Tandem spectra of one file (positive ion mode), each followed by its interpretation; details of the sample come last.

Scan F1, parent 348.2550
(348.2550, 6) = precursor; (330.2769, 13); (321.0837, 9); (311.1609, 22); (293.1581, 4); (265.1529, 9); (253.2369, 30); (252.2324, 100) = C16H30NO+ (loss of C5H4O2); (239.1832, 5); (211.1045, 5); (199.1470, 4); (133.1037, 7); (96.0842, 10); (85.0287, 7) = C4H5O2+; (81.0706, 5) = C6H9+
Result: Best ion formula, uncertain: C21H34NO3+. Confidence 0.85. tR 6.0 min.

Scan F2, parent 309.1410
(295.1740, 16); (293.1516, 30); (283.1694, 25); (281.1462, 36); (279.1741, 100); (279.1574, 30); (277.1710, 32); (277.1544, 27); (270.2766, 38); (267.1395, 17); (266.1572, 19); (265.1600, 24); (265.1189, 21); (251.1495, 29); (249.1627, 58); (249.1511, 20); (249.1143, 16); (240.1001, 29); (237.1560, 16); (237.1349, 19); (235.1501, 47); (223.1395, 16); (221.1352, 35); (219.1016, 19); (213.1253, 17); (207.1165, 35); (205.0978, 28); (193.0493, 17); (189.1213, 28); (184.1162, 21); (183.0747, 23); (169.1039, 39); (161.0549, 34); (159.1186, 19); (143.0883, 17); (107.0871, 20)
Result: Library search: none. No formula scored well. Mass differences fit CO to 281.1462, C3H2O3 to 223.1395. tR 6.0 min.

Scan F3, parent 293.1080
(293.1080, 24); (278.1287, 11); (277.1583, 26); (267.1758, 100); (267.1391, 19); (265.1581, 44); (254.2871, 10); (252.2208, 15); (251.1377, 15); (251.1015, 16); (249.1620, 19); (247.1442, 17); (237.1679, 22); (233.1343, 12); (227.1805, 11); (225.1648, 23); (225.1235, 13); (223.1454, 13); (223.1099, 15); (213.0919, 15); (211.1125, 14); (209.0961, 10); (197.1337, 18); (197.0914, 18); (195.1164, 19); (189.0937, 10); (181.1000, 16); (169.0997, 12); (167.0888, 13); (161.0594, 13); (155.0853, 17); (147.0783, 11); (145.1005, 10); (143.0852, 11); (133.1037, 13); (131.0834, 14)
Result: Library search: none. No formula scored well. Low-mass fragments fit 155.0853 C12H11+. tR 6.0 min.

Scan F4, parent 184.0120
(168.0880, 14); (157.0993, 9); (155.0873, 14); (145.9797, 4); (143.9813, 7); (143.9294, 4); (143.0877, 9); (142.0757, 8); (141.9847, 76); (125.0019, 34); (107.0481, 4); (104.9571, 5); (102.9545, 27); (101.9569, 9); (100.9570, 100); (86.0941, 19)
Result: Reads as inorganic or metal-containing ion. Confidence 0.80. tR 6.0 min.

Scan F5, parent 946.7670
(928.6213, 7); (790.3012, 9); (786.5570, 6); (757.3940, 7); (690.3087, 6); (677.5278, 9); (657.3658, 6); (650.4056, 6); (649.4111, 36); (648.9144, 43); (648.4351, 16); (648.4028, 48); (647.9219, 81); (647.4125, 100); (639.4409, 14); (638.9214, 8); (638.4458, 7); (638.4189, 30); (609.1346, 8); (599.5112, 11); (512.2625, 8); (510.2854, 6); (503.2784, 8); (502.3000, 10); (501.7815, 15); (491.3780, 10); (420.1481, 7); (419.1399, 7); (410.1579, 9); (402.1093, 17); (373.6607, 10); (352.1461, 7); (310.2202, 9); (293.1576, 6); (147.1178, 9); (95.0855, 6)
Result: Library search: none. No formula scored well. Low-mass fragments fit 147.1178 C11H15+, 95.0855 C7H11+. tR 5.9 min.

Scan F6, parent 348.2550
(332.2906, 7); (323.1966, 5); (311.1649, 65); (307.1380, 5); (307.0117, 5); (306.2264, 4); (305.1413, 4); (293.1501, 11); (287.1059, 5); (279.2075, 4); (276.1135, 4); (276.0290, 7); (273.2133, 4); (272.1057, 7); (267.0306, 6); (254.2240, 4); (253.2469, 19); (253.2323, 9); (252.2335, 100) = C16H30NO+ (loss of C5H4O2); (251.0509, 4); (223.1192, 5); (221.1261, 5); (217.1902, 5); (200.1506, 9); (199.1552, 6); (192.1839, 5); (173.1376, 8); (145.1037, 6); (135.1155, 5); (97.0972, 5)
Result: Best ion formula, uncertain: C21H34NO3+. Confidence 0.85. tR 6.0 min.

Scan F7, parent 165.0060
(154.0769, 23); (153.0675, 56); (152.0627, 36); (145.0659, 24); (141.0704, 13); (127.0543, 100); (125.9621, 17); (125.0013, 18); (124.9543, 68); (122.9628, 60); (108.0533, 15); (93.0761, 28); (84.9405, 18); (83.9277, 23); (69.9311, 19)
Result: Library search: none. No formula scored well. tR 5.9 min.

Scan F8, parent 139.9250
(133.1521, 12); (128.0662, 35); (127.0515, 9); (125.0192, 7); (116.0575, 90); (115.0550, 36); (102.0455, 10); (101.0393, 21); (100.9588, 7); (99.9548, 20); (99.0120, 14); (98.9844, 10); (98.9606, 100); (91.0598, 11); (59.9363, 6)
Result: Reads as inorganic or metal-containing ion. A better scan would help confirm this. Confidence 0.78. tR 5.9 min.

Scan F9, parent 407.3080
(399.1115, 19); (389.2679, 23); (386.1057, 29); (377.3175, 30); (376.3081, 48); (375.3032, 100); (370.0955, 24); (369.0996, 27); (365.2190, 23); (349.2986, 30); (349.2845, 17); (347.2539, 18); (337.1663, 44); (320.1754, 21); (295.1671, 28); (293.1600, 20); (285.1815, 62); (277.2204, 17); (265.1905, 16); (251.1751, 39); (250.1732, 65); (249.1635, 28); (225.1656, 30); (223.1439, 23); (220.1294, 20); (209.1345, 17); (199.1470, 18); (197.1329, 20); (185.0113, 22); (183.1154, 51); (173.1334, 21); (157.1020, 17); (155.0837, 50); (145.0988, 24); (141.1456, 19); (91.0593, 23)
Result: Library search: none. No formula scored well. Low-mass fragments fit 173.1334 C13H17+, 157.1020 C12H13+. tR 5.9 min.

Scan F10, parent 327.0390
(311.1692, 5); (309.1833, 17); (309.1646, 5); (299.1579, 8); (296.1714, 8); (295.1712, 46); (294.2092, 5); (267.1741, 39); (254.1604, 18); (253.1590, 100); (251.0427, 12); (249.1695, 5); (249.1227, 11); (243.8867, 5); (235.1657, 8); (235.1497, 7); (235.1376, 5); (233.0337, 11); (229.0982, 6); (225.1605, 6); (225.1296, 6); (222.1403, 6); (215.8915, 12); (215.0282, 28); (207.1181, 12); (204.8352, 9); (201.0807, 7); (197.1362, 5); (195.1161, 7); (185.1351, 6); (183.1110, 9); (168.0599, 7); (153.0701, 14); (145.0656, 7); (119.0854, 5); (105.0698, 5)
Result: Reads as inorganic or metal-containing ion. A better scan would help confirm this. Confidence 0.72. tR 5.9 min.

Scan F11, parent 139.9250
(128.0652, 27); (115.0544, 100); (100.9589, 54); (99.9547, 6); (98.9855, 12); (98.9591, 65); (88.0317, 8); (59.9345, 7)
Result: Reads as inorganic or metal-containing ion. A better scan would help confirm this. Confidence 0.78. tR 5.9 min.

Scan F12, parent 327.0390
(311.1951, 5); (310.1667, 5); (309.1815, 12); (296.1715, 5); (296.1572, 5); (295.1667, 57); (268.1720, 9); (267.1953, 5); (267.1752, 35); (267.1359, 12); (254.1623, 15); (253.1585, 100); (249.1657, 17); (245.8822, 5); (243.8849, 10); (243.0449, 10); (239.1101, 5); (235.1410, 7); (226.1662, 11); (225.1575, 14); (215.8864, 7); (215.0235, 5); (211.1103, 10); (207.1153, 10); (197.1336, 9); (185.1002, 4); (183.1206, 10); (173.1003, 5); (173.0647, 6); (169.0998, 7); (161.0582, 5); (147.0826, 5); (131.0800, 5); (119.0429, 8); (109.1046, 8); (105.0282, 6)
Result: Reads as inorganic or metal-containing ion. A better scan would help confirm this. Confidence 0.69. tR 5.9 min.

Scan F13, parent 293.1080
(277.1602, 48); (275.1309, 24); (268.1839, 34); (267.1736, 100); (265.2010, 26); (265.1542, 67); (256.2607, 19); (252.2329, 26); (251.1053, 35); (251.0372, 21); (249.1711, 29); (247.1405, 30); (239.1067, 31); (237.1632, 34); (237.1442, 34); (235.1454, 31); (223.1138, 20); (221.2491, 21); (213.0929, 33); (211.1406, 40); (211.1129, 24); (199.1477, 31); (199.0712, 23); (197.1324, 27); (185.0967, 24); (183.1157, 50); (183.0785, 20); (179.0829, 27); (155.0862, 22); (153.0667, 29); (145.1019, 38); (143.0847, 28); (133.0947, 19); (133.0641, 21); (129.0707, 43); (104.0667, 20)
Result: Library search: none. No formula scored well. Low-mass fragments fit 155.0862 C12H11+, 129.0707 C10H9+. tR 6.0 min.

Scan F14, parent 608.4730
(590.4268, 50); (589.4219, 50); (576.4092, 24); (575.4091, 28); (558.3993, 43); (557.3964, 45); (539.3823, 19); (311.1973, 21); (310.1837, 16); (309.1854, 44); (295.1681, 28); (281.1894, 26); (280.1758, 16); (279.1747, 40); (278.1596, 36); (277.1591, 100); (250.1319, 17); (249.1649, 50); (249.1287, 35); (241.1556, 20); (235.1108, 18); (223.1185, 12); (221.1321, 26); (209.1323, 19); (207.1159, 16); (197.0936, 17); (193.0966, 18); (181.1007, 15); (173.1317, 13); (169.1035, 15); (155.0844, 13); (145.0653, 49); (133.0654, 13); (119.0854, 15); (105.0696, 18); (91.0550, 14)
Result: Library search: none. No formula scored well. Low-mass fragments fit 119.0854 C9H11+, 105.0696 C8H9+, 91.0550 C7H7+. tR 5.9 min.

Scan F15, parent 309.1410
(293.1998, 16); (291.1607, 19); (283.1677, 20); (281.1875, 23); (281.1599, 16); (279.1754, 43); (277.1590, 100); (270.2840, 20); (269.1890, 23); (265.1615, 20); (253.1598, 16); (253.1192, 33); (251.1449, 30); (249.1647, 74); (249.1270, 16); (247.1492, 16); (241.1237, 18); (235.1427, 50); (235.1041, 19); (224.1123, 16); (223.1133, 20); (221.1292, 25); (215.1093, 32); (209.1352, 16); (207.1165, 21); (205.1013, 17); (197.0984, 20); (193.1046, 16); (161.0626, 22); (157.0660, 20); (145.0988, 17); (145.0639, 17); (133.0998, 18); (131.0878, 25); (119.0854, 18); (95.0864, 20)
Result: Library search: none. No formula scored well. Low-mass fragments fit 119.0854 C9H11+, 95.0864 C7H11+. tR 6.0 min.

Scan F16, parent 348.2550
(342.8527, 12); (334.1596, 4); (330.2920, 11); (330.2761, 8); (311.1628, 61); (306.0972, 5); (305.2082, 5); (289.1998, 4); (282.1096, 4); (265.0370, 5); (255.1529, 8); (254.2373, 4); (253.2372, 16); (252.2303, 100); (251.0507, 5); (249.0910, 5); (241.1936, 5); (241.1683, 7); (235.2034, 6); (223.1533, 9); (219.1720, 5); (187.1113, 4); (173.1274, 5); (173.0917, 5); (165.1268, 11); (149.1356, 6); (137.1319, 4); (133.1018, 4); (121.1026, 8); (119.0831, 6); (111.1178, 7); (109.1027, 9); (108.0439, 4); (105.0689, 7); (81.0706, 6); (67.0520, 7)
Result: Best ion formula, uncertain: C21H34NO3+. A better scan would help confirm this. tR 6.0 min.

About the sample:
Instrument: Xevo TQ MS
Run type: blank
Dataset: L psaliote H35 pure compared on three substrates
Keywords: Hyperparasite fungi
MassIVE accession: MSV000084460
